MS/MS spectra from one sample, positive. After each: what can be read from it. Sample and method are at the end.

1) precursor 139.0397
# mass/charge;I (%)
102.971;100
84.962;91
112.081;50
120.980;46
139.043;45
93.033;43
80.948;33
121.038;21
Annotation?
Best ion formula, uncertain: C7H7O3+. A better scan would help confirm this. Some main peaks are unassigned, so the spectrum may be mixed. Observed at 1.5 min.

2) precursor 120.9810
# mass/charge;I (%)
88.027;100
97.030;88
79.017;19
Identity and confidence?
Reads as inorganic or metal-containing ion. A better scan would help confirm this. Observed at 1.6 min.

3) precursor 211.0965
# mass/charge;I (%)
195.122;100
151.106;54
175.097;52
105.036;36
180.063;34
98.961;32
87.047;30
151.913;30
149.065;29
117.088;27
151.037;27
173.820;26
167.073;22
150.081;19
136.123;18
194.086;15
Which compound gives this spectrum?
The ion is C11H15O4+. A better scan would help confirm this. Some main peaks are unassigned, so the spectrum may be mixed. Observed at 1.5 min.

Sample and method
Organism: Homo sapiens
MS platform: maXis
Study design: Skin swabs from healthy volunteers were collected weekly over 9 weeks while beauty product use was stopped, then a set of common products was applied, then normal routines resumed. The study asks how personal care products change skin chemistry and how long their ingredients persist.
Run details: time: week 5.5; clinical group: healthy; treatment: common beauty products applied; material: skin swab, Face; method: C18 positive ESI, maXis Q-TOF
Data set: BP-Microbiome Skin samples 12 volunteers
